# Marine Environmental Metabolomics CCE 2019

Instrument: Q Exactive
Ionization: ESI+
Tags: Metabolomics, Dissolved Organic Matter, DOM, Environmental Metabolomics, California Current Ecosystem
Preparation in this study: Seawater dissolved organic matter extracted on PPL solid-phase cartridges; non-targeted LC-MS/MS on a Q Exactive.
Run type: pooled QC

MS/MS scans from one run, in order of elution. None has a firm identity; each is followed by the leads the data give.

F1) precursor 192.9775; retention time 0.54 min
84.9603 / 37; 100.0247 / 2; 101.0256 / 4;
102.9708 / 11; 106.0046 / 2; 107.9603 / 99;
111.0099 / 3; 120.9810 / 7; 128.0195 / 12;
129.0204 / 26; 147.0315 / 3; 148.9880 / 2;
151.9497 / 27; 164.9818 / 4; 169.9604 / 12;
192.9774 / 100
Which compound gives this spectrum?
Reads as calcium adduct ion (CaC3H4N3O3Na+). (p = 0.76)

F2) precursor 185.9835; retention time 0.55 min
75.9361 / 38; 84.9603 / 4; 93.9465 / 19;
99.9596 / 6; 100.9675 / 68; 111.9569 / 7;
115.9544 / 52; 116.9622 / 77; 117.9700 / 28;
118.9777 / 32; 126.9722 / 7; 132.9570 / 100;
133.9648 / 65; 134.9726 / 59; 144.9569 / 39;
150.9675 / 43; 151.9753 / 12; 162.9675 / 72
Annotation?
Reads as inorganic or metal-containing ion. (p = 0.80)

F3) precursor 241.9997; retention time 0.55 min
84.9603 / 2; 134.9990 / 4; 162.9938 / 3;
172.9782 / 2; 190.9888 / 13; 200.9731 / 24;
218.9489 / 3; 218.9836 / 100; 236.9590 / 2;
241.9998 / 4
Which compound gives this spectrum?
Reads as inorganic or metal-containing ion. (p = 0.80)

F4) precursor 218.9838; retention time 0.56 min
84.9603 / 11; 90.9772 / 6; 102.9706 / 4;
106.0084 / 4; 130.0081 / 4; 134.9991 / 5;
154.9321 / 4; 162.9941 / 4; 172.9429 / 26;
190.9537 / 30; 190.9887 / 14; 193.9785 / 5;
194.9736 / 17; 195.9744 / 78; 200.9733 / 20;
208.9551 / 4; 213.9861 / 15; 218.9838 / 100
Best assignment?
Reads as inorganic or metal-containing ion. (p = 0.80)

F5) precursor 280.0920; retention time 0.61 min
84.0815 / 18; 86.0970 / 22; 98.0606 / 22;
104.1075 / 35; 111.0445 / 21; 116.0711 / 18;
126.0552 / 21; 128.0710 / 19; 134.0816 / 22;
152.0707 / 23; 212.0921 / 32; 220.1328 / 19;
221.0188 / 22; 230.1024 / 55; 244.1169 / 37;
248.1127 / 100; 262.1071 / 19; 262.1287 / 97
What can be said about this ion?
The ion is C8H20NNaO6P+. Class: Glycerophospholipids. This scan alone may not settle the call. (p = 0.98).
Assigned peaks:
m/z 221.0188 C5H11NaO6P+
m/z 152.0707 C8H10NO2+
m/z 134.0816 C5H12NO3+
m/z 128.0710 C6H10NO2+
m/z 126.0552 C6H8NO2+
m/z 116.0711 C5H10NO2+
m/z 111.0445 C6H7O2+
m/z 104.1075 C5H14NO+
m/z 98.0606 C5H8NO+
m/z 86.0970 C5H12N+
m/z 84.0815 C5H10N+

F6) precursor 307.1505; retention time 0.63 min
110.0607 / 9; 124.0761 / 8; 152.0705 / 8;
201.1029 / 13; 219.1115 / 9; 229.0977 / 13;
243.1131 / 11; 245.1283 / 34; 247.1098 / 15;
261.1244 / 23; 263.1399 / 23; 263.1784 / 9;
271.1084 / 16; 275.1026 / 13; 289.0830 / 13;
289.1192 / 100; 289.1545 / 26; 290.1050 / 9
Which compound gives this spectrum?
Small ions: 124.0761 C7H10NO+, 110.0607 C6H8NO+.

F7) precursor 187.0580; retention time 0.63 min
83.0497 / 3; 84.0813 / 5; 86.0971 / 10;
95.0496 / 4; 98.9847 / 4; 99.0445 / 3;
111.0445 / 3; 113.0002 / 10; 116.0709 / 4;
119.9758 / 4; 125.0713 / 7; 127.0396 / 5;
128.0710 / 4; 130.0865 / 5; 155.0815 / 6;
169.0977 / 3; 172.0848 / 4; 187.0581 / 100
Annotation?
Unassigned.

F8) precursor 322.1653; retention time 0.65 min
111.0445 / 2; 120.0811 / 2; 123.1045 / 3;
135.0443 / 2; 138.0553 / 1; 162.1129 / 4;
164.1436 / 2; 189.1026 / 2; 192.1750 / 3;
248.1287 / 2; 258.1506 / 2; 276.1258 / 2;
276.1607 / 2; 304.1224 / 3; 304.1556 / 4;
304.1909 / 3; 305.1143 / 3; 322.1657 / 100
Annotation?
Tentative composition C17H24NO5+. (p = 0.84).
Assigned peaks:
m/z 322.1657 C17H24NO5+ (precursor)
m/z 304.1556 C17H22NO4+
m/z 276.1607 C16H22NO3+
m/z 258.1506 C16H20NO2+
m/z 248.1287 C14H18NO3+
m/z 192.1750 C13H22N+
m/z 164.1436 C11H18N+
m/z 162.1129 C7H16NO3+
m/z 138.0553 C7H8NO2+
m/z 135.0443 C8H7O2+
m/z 120.0811 C8H10N+
m/z 111.0445 C6H7O2+

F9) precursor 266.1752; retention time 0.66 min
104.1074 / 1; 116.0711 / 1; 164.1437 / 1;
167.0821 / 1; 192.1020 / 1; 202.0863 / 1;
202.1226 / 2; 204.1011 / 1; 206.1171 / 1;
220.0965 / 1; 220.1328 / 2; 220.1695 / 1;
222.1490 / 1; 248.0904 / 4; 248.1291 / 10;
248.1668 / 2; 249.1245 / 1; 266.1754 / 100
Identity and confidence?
Tentative composition C15H24NO3+.

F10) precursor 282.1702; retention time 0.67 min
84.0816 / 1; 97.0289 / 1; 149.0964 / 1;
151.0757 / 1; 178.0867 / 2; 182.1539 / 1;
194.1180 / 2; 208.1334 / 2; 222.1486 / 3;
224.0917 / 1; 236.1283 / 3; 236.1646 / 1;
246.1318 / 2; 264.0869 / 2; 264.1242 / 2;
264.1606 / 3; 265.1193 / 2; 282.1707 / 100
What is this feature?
Ion C15H24NO4+, likely [M+H]+ of C15H23NO4; structure open. (p = 0.86).
Assigned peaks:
m/z 282.1707 C15H24NO4+ (precursor)
m/z 264.1606 C15H22NO3+
m/z 236.1646 C14H22NO2+
m/z 236.1283 C13H18NO3+
m/z 224.0917 C11H14NO4+
m/z 208.1334 C12H18NO2+
m/z 194.1180 C11H16NO2+
m/z 182.1539 C11H20NO+
m/z 178.0867 C10H12NO2+
m/z 151.0757 C9H11O2+
m/z 149.0964 C10H13O+
m/z 97.0289 C5H5O2+
m/z 84.0816 C5H10N+

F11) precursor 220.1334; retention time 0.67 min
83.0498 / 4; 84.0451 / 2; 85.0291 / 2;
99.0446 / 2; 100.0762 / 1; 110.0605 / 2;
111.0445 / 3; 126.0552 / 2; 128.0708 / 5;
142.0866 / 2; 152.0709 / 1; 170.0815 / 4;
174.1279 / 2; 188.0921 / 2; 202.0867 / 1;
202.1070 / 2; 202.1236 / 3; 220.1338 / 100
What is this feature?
Ion C13H18NO2+, likely [M+H]+ of C13H17NO2; structure open. (p = 0.77).
Assigned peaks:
m/z 220.1338 C13H18NO2+ (precursor)
m/z 202.1236 C13H16NO+
m/z 174.1279 C12H16N+
m/z 152.0709 C8H10NO2+
m/z 142.0866 C7H12NO2+
m/z 128.0708 C6H10NO2+
m/z 126.0552 C6H8NO2+
m/z 111.0445 C6H7O2+
m/z 110.0605 C6H8NO+
m/z 100.0762 C5H10NO+
m/z 99.0446 C5H7O2+
m/z 85.0291 C4H5O2+
m/z 84.0451 C4H6NO+
m/z 83.0498 C5H7O+

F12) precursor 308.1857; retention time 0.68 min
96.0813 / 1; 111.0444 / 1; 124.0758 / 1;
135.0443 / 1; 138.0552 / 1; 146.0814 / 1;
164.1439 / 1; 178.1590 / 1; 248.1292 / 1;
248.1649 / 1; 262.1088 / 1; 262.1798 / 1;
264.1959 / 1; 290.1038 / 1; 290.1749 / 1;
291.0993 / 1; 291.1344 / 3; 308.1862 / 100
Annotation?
Tentative composition C17H26NO4+. (p = 0.86).
Assigned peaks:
m/z 308.1862 C17H26NO4+ (precursor)
m/z 264.1959 C16H26NO2+
m/z 248.1649 C15H22NO2+
m/z 248.1292 C14H18NO3+
m/z 178.1590 C12H20N+
m/z 164.1439 C11H18N+
m/z 146.0814 C6H12NO3+
m/z 138.0552 C7H8NO2+
m/z 135.0443 C8H7O2+
m/z 124.0758 C7H10NO+
m/z 111.0444 C6H7O2+
m/z 96.0813 C6H10N+

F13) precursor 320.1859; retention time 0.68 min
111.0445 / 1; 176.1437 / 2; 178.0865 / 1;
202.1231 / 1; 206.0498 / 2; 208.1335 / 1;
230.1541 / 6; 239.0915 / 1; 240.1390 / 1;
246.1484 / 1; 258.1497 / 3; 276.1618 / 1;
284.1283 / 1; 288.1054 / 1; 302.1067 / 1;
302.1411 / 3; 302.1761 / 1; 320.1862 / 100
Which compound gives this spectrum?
Tentative composition C18H26NO4+. (p = 0.85).
Assigned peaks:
m/z 320.1862 C18H26NO4+ (precursor)
m/z 302.1761 C18H24NO3+
m/z 258.1497 C16H20NO2+
m/z 240.1390 C16H18NO+
m/z 230.1541 C15H20NO+
m/z 208.1335 C12H18NO2+
m/z 202.1231 C13H16NO+
m/z 178.0865 C10H12NO2+
m/z 176.1437 C12H18N+
m/z 111.0445 C6H7O2+

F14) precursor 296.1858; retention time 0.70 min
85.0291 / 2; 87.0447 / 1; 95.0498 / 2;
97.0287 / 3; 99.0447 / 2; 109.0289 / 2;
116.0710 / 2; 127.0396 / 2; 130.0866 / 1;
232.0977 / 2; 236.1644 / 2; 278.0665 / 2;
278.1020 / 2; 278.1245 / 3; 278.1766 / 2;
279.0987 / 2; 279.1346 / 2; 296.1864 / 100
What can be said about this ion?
Tentative composition C16H26NO4+. (p = 0.72).
Assigned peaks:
m/z 296.1864 C16H26NO4+ (precursor)
m/z 278.1766 C16H24NO3+
m/z 130.0866 C6H12NO2+
m/z 127.0396 C6H7O3+
m/z 116.0710 C5H10NO2+
m/z 109.0289 C6H5O2+
m/z 99.0447 C5H7O2+
m/z 97.0287 C5H5O2+
m/z 95.0498 C6H7O+
m/z 87.0447 C4H7O2+
m/z 85.0291 C4H5O2+

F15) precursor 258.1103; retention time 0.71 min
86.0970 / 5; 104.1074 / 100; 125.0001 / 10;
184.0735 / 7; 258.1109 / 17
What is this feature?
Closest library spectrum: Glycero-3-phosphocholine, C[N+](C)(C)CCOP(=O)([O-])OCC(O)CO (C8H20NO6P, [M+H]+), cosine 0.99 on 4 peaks; too weak to name it. Ranked ion formulas (unconfirmed): C8H21NO6P+ (score 0.61, explains 95%); C10H21KNO4+ (score 0.13, explains 81%). Assuming C8H21NO6P+: fragments: 184.0735 C5H15NO4P+, 125.0001 C2H6O4P+, 104.1074 C5H14NO+, 86.0970 C5H12N+.
